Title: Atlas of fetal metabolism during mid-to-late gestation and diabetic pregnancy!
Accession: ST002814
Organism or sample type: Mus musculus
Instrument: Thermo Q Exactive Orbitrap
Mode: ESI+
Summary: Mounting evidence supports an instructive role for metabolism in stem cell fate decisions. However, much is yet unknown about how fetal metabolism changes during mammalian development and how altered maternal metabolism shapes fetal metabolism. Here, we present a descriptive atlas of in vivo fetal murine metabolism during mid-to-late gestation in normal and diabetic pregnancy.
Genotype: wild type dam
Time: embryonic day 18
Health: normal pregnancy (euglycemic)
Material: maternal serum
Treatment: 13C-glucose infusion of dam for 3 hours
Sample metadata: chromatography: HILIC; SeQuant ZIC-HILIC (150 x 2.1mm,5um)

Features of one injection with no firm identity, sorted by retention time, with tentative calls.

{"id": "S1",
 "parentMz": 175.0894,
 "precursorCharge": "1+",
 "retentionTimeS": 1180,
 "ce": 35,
 "peaks": [[51.916, 4], [67.893, 4], [70.066, 8, "C4H8N+"], [86.006, 8, "C3H4NS+ (loss of C4H11NO)"], [88.022, 75, "C3H6NS+ (loss of C4H9NO)"], [112.075, 5, "C6H10NO+ (loss of CH5NS)"], [114.066, 5], [124.031, 4], [129.997, 5], [130.032, 100, "C5H8NOS+ (loss of C2H7N)"], [165.921, 5]]}
-> [M+H]+ of C7H14N2OS; best candidate, uncertain: N,N-dimethylmorpholine-4-carbothioamide, CN(C)C(=S)N1CCOCC1.
Ranked candidates for C7H14N2OS [M+H]+: N,N-dimethylmorpholine-4-carbothioamide, CN(C)C(=S)N1CCOCC1 (0.57); other (0.43)

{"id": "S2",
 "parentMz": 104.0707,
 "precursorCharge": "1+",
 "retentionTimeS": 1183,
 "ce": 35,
 "peaks": [[57.034, 20, "C3H5O+ (loss of CH5NO)"], [58.066, 21, "C3H8N+ (loss of CH2O2)"], [74.967, 8], [86.060, 100, "C4H8NO+ (loss of H2O)"], [104.071, 87, "precursor"]]}
-> [M+H]+ of C4H9NO2; best candidate, uncertain: 3-aminoisobutanoic acid, CC(CN)C(=O)O.
Ranked candidates for C4H9NO2 [M+H]+: 3-aminoisobutanoic acid, CC(CN)C(=O)O (0.62); other (0.38)

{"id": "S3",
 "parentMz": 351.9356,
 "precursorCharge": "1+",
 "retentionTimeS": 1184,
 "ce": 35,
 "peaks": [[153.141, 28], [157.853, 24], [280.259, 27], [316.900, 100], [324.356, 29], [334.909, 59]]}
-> Losses from the precursor: NH3 to 334.909, H2O + NH3 to 316.900. Ranked ion formulas (unconfirmed): C14H8BrClNO3+ (46% of fragment height). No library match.

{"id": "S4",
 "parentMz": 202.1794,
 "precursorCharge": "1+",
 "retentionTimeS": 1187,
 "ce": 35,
 "peaks": [[56.922, 3], [59.985, 4], [62.061, 4, "C2H8NO+"], [102.092, 35, "C5H12NO+"], [143.032, 8], [202.180, 100, "precursor"]]}
-> [M+H]+ of C11H23NO2, probably 4-Hydroxy-1-(2-hydroxyethyl)-2,2,6,6-tetramethylpiperidine, CC1(C)CC(O)CC(C)(C)N1CCO.
Ranked candidates for C11H23NO2 [M+H]+: 4-Hydroxy-1-(2-hydroxyethyl)-2,2,6,6-tetramethylpiperidine, CC1(C)CC(O)CC(C)(C)N1CCO (0.77); other (0.23)

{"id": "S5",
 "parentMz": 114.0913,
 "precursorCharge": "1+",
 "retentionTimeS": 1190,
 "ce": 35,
 "peaks": [[70.066, 100, "C4H8N+ (loss of C2H4O)"], [77.171, 32], [77.544, 34], [88.076, 79, "C4H10NO+ (loss of C2H2)"], [98.544, 34]]}
-> Likely formula C6H11NO ([M+H]+, ion C6H12NO+).
Ranked candidates for C6H13NO2 [M+H-H2O]+: 4-(2-Hydroxyethyl)morpholine, OCCN1CCOCC1 (0.16); other (0.84)

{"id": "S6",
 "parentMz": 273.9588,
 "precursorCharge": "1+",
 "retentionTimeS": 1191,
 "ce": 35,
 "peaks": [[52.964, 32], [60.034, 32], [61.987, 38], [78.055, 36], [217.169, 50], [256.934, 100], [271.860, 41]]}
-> Reads as inorganic or metal-containing ion.

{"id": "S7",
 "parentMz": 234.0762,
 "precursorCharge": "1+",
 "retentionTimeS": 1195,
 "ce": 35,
 "peaks": [[112.073, 23, "C4H11NNaO+"], [140.911, 3], [144.993, 100, "C3H6NaO3S+ (loss of C4H11NO)"], [155.070, 8], [173.081, 9], [217.108, 9], [234.075, 34, "precursor"]]}
-> [M+Na]+ of C7H17NO4S; best candidate, uncertain: C[N+](C)(CCO)CCCS(=O)(=O)[O-]. Likely class: Organic sulfonic acids and derivatives.
Ranked candidates for C7H17NO4S [M+Na]+: C[N+](C)(CCO)CCCS(=O)(=O)[O-] (0.59); other (0.41)

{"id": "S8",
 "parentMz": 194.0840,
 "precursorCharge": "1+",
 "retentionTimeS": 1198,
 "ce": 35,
 "peaks": [[58.066, 2], [71.073, 6], [72.081, 54, "C4H10N+"], [123.011, 27, "C3H7O3S+ (loss of C4H9N)"], [130.044, 3], [135.044, 5], [141.021, 5], [147.080, 15], [194.084, 100, "precursor"]]}
-> Best ion formula, uncertain: C7H16NO3S+.

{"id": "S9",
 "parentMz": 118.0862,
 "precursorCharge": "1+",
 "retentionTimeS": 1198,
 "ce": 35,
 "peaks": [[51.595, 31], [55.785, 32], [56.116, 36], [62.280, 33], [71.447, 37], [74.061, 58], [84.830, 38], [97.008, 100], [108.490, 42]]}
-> The ion is C5H12NO2+. This scan alone may not settle the call. Some main peaks are unassigned, so the spectrum may be mixed.

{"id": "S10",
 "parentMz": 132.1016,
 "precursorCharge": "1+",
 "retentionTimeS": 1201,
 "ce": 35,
 "peaks": [[86.097, 100, "C5H12N+ (loss of CH2O2)"], [111.102, 20]]}
-> Likely formula C6H13NO2 ([M+H]+, ion C6H14NO2+). Likely class: Carboxylic acids and derivatives. This scan alone may not settle the call.
Ranked candidates for C6H13NO2 [M+H]+: Leucine, CC(C)CC(N)C(=O)O (0.45); Isoleucine, CCC(C)C(N)C(=O)O (0.06); other (0.49)

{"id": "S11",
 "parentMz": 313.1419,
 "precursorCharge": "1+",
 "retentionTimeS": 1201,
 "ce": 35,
 "peaks": [[91.055, 100, "C7H7+"], [144.928, 3], [149.023, 42, "C8H5O3+"], [193.135, 3], [221.130, 2]]}
-> Likely Benzyl butyl phthalate, CCCCOC(=O)c1ccccc1C(=O)OCc1ccccc1 or a close isomer (C19H20O4, [M+H]+).
Ranked candidates for C19H20O4 [M+H]+: Benzyl butyl phthalate, CCCCOC(=O)c1ccccc1C(=O)OCc1ccccc1 (0.86); other (0.14)

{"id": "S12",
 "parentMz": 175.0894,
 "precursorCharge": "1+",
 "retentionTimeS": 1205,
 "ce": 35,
 "peaks": [[69.986, 4], [86.007, 7, "C3H4NS+ (loss of C4H11NO)"], [88.022, 92, "C3H6NS+ (loss of C4H9NO)"], [130.032, 100, "C5H8NOS+ (loss of C2H7N)"], [175.089, 7, "precursor"]]}
-> [M+H]+ of C7H14N2OS; best candidate, uncertain: N,N-dimethylmorpholine-4-carbothioamide, CN(C)C(=S)N1CCOCC1.
Ranked candidates for C7H14N2OS [M+H]+: N,N-dimethylmorpholine-4-carbothioamide, CN(C)C(=S)N1CCOCC1 (0.59); other (0.41)

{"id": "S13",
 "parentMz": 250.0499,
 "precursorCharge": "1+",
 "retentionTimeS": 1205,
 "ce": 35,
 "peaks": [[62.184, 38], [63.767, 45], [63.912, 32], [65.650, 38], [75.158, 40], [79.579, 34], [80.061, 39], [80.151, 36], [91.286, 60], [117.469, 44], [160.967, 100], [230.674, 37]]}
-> The ion is C7H17KNO4S+. This ion alone may not settle the call. Some main peaks are unassigned, so the spectrum may be mixed.

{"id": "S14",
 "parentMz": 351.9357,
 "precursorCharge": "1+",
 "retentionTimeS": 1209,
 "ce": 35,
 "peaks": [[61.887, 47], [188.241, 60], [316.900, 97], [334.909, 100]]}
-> Reads as inorganic or metal-containing ion. This scan alone may not settle the call.

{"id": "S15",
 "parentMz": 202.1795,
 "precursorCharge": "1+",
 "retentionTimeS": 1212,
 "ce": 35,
 "peaks": [[55.309, 3], [62.061, 8, "C2H8NO+"], [91.285, 7], [102.092, 44, "C5H12NO+"], [103.801, 4], [121.649, 5], [138.459, 4], [202.180, 100, "precursor"]]}
-> Likely 4-Hydroxy-1-(2-hydroxyethyl)-2,2,6,6-tetramethylpiperidine, CC1(C)CC(O)CC(C)(C)N1CCO or a close isomer (C11H23NO2, [M+H]+).
Ranked candidates for C11H23NO2 [M+H]+: 4-Hydroxy-1-(2-hydroxyethyl)-2,2,6,6-tetramethylpiperidine, CC1(C)CC(O)CC(C)(C)N1CCO (0.35); other (0.65)

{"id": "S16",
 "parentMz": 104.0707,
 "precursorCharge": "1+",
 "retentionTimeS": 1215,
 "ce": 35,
 "peaks": [[57.034, 14, "C3H5O+ (loss of CH5NO)"], [58.066, 13, "C3H8N+ (loss of CH2O2)"], [58.917, 8], [86.060, 92, "C4H8NO+ (loss of H2O)"], [87.862, 7], [102.012, 8], [104.071, 100, "precursor"]]}
-> [M+H]+ of C4H9NO2; best candidate, uncertain: 3-aminoisobutanoic acid, CC(CN)C(=O)O.
Ranked candidates for C4H9NO2 [M+H]+: 3-aminoisobutanoic acid, CC(CN)C(=O)O (0.62); other (0.38)

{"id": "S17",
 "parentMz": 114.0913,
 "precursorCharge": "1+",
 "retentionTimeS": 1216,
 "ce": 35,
 "peaks": [[70.066, 100, "C4H8N+ (loss of C2H4O)"], [88.076, 84, "C4H10NO+ (loss of C2H2)"], [91.286, 44]]}
-> Likely formula C6H11NO ([M+H]+, ion C6H12NO+).
Ranked candidates for C6H13NO2 [M+H-H2O]+: 4-(2-Hydroxyethyl)morpholine, OCCN1CCOCC1 (0.16); other (0.84)

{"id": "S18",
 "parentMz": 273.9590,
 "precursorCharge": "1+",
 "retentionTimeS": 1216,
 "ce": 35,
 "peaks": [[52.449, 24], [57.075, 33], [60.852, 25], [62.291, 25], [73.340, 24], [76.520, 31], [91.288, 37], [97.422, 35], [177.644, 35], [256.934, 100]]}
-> Best ion formula, uncertain: C5H6ClN5NaOS2+. This scan alone may not settle the call. Some main peaks are unassigned, so the spectrum may be mixed.

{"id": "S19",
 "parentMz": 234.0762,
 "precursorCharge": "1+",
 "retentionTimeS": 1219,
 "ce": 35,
 "peaks": [[73.006, 3], [79.969, 2], [111.044, 3], [112.073, 16, "C4H11NNaO+"], [130.105, 4], [144.993, 100, "C3H6NaO3S+ (loss of C4H11NO)"], [145.038, 3], [151.839, 3], [155.071, 9], [173.081, 8], [217.107, 9], [234.075, 35, "precursor"]]}
-> [M+Na]+ of C7H17NO4S; best candidate, uncertain: C[N+](C)(CCO)CCCS(=O)(=O)[O-].
Ranked candidates for C7H17NO4S [M+Na]+: C[N+](C)(CCO)CCCS(=O)(=O)[O-] (0.59); other (0.41)

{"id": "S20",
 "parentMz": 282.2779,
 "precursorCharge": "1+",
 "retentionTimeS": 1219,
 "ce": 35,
 "peaks": [[57.071, 45, "C4H9+"], [69.071, 85, "C5H9+"], [71.086, 43, "C5H11+"], [81.070, 52, "C6H9+"], [83.086, 100, "C6H11+"], [88.899, 33], [95.086, 51, "C7H11+"], [97.065, 34, "C6H9O+"], [97.102, 88, "C7H13+"], [107.085, 47, "C8H11+"], [111.081, 50, "C7H11O+"], [111.117, 58, "C8H15+"], [114.092, 52, "C6H12NO+"], [135.116, 66, "C10H15+"]]}
-> Likely formula C18H35NO ([M+H]+, ion C18H36NO+).

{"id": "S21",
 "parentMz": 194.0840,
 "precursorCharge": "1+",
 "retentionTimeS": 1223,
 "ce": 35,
 "peaks": [[70.894, 2], [71.073, 5], [71.915, 2], [72.081, 53, "C4H10N+"], [87.044, 5, "C4H7O2+"], [123.011, 31, "C3H7O3S+ (loss of C4H9N)"], [135.044, 6], [141.022, 5], [147.080, 14], [194.084, 100, "precursor"]]}
-> Best ion formula, uncertain: C7H16NO3S+.

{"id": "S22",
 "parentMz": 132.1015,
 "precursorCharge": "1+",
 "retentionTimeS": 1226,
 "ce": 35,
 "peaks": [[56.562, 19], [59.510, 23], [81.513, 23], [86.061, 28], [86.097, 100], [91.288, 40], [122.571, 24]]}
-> Likely formula C6H13NO2 ([M+H]+, ion C6H14NO2+).

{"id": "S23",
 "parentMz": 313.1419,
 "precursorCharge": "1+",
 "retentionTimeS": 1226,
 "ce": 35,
 "peaks": [[91.055, 100, "C7H7+"], [144.927, 2], [149.023, 45, "C8H5O3+"], [193.134, 5]]}
-> Likely Benzyl butyl phthalate, CCCCOC(=O)c1ccccc1C(=O)OCc1ccccc1 or a close isomer (C19H20O4, [M+H]+).
Ranked candidates for C19H20O4 [M+H]+: Benzyl butyl phthalate, CCCCOC(=O)c1ccccc1C(=O)OCc1ccccc1 (0.86); other (0.14)

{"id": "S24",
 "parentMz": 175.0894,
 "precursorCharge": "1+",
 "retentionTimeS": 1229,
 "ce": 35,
 "peaks": [[53.990, 4], [61.993, 4], [86.006, 6, "C3H4NS+ (loss of C4H11NO)"], [88.022, 75, "C3H6NS+ (loss of C4H9NO)"], [89.106, 5, "C4H13N2+ (loss of C3H2OS)"], [116.071, 7], [130.032, 100, "C5H8NOS+ (loss of C2H7N)"], [175.089, 6, "precursor"]]}
-> [M+H]+ of C7H14N2OS; best candidate, uncertain: N,N-dimethylmorpholine-4-carbothioamide, CN(C)C(=S)N1CCOCC1.
Ranked candidates for C7H14N2OS [M+H]+: N,N-dimethylmorpholine-4-carbothioamide, CN(C)C(=S)N1CCOCC1 (0.58); other (0.42)

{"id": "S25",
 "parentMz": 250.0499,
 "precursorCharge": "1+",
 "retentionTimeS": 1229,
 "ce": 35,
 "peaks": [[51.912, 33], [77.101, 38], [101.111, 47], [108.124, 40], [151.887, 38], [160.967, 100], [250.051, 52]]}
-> The ion is C7H17KNO4S+. This ion alone may not settle the call. Some main peaks are unassigned, so the spectrum may be mixed.

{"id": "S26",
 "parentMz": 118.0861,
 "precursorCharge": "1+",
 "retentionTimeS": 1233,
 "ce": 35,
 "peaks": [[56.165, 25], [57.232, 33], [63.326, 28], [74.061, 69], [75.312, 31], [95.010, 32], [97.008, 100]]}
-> The ion is C5H12NO2+. This scan alone may not settle the call. Some main peaks are unassigned, so the spectrum may be mixed.

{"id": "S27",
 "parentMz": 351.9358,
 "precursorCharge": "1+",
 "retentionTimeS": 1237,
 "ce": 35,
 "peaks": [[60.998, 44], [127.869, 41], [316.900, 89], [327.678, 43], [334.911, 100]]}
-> Reads as inorganic or metal-containing ion.

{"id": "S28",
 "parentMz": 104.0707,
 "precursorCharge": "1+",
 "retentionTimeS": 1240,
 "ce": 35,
 "peaks": [[57.034, 18, "C3H5O+ (loss of CH5NO)"], [58.066, 17, "C3H8N+ (loss of CH2O2)"], [86.060, 100, "C4H8NO+ (loss of H2O)"], [87.977, 7], [89.948, 7], [104.071, 92, "precursor"]]}
-> [M+H]+ of C4H9NO2; best candidate, uncertain: 3-aminoisobutanoic acid, CC(CN)C(=O)O.
Ranked candidates for C4H9NO2 [M+H]+: 3-aminoisobutanoic acid, CC(CN)C(=O)O (0.62); other (0.38)

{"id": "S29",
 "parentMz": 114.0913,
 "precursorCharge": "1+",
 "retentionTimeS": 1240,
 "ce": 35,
 "peaks": [[70.066, 100, "C4H8N+ (loss of C2H4O)"], [71.961, 20], [88.076, 86, "C4H10NO+ (loss of C2H2)"], [99.044, 30]]}
-> The ion is C6H12NO+.
Ranked candidates for C6H13NO2 [M+H-H2O]+: 4-(2-Hydroxyethyl)morpholine, OCCN1CCOCC1 (0.26); other (0.74)
